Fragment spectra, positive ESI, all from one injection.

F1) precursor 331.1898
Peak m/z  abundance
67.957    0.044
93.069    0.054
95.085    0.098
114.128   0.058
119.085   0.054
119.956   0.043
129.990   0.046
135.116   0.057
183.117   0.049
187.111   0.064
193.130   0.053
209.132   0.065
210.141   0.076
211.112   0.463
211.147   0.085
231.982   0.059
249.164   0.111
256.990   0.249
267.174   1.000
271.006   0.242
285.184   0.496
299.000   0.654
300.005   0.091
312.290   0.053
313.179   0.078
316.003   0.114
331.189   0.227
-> Ion C20H27O4+, likely [M+H]+ of C20H26O4; structure open. RT = 239 s.
Peaks: 93.069 C7H9+ | 95.085 C7H11+ | 119.085 C9H11+ | 135.116 C10H15+ | 183.117 C14H15+ | 187.111 C13H15O+ | 209.132 C16H17+ | 211.112 C15H15O+ | 211.147 C16H19+ | 249.164 C19H21+ (CH6O4 lost) | 267.174 C19H23O+ (CH2O2 + H2O lost) | 285.184 C19H25O2+ (CH2O2 lost) | 313.179 C20H25O3+ (H2O lost) | 331.189 C20H27O4+ precursor
Structure candidates for C20H26O4 [M+H]+, most likely first: 15-Hydroxy-7-oxodehydroabietic acid, CC(C)(O)c1ccc2c(c1)C(=O)CC1C(C)(C(=O)O)CCCC21C (0.15) | CC(C)c1ccc2c(c1)C(=O)CC1C(C)(C(=O)O)CCC(O)C21C (0.05) | none of these (0.80)

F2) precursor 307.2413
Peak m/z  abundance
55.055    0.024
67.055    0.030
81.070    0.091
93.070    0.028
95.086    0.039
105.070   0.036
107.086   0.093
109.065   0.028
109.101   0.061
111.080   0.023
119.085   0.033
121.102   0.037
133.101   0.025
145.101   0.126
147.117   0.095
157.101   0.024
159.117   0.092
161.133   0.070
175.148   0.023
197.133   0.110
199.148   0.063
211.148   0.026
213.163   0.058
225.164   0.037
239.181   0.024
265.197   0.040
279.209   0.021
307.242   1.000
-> Ion formula probably C23H31+. Possibly formed in the source. RT = 243 s.
Peaks: 55.055 C4H7+ | 67.055 C5H7+ | 81.070 C6H9+ | 93.070 C7H9+ | 95.086 C7H11+ | 105.070 C8H9+ | 107.086 C8H11+ | 109.101 C8H13+ | 119.085 C9H11+ | 121.102 C9H13+ | 133.101 C10H13+ | 145.101 C11H13+ | 147.117 C11H15+ | 157.101 C12H13+ | 159.117 C12H15+ | 161.133 C12H17+ | 175.148 C13H19+ | 197.133 C15H17+ | 199.148 C15H19+ | 211.148 C16H19+ (C7H12 lost) | 213.163 C16H21+ (C7H10 lost) | 225.164 C17H21+ (C6H10 lost) | 307.242 C23H31+ precursor

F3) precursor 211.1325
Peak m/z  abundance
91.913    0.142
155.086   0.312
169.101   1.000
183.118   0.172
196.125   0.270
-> The ion is C12H19O3+. A better scan would help confirm this. RT = 244 s

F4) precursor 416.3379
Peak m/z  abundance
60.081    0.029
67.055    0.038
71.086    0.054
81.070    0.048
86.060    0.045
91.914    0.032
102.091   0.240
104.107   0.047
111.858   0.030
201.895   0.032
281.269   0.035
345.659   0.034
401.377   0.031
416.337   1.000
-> Ion formula probably C23H46NO5+. A better scan would help confirm this. RT = 240 s.
Peaks: 60.081 C3H10N+ | 67.055 C5H7+ | 71.086 C5H11+ | 81.070 C6H9+ | 86.060 C4H8NO+ | 102.091 C5H12NO+ | 104.107 C5H14NO+ | 416.337 C23H46NO5+ precursor

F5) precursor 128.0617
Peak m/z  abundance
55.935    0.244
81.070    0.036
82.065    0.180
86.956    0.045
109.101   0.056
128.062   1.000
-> Likely inorganic or metal-containing ion. A better scan would help confirm this. RT = 231 s

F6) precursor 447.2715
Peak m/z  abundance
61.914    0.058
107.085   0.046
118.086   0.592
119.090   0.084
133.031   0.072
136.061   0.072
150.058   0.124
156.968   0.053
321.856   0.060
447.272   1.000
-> Small ions: 118.086 C5H12NO2+, 107.085 C8H11+. RT = 237 s

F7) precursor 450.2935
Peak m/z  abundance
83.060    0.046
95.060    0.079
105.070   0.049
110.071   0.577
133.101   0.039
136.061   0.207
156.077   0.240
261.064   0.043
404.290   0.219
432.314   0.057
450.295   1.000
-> Ion formula probably C24H40N3O5+. Class: Carboxylic acids and derivatives. A better scan would help confirm this. RT = 232 s.
Peaks: 83.060 C4H7N2+ | 95.060 C5H7N2+ | 105.070 C8H9+ | 110.071 C5H8N3+ | 133.101 C10H13+ | 156.077 C6H10N3O2+ | 404.290 C23H38N3O3+ (CH2O2 lost) | 450.295 C24H40N3O5+ precursor

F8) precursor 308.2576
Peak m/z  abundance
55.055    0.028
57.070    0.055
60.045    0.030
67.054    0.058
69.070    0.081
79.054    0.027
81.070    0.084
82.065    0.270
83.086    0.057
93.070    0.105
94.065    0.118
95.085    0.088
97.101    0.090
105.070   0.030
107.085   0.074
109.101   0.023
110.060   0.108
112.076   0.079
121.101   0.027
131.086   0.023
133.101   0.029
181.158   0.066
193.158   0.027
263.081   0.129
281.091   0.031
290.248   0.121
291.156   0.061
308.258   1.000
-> The ion is C19H34NO2+. A better scan would help confirm this. RT = 232 s.
Peaks: 55.055 C4H7+ | 57.070 C4H9+ | 60.045 C2H6NO+ | 67.054 C5H7+ | 69.070 C5H9+ | 79.054 C6H7+ | 81.070 C6H9+ | 82.065 C5H8N+ | 83.086 C6H11+ | 93.070 C7H9+ | 94.065 C6H8N+ | 95.085 C7H11+ | 97.101 C7H13+ | 105.070 C8H9+ | 107.085 C8H11+ | 109.101 C8H13+ | 110.060 C6H8NO+ | 112.076 C6H10NO+ | 121.101 C9H13+ | 131.086 C10H11+ | 133.101 C10H13+ | 181.158 C12H21O+ | 193.158 C13H21O+ | 290.248 C19H32NO+ (H2O lost) | 308.258 C19H34NO2+ precursor
Structure candidates for C19H33NO2 [M+H]+, most likely first: CCC=C(C)C(O)CC(C)C=C1CN2CCCC2C(C)(O)C1 (0.13) | 3-methyl-4-tridecyl-1H-pyrrole-2-carboxylic acid, CCCCCCCCCCCCCc1c[nH]c(C(=O)O)c1C (0.07) | COC(C(C)C(C)C(O)C1=CCC(C)C=C1)C1CCCN1C (0.06) | none of these (0.74)

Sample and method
Source: Mus musculus
Acquired on: Q Exactive
Run details: method: C18 reverse phase, positive mode, Q Exactive; latitude and longitude as deposited: 40.10 N, 107.25 W; time: day -1; treatment: vehicle (borate-buffered saline); setting: chronic disruption of rhythms; social defeat: SD; strain: C57BL/6N; material: feces
Title: ONR Primary - Stool
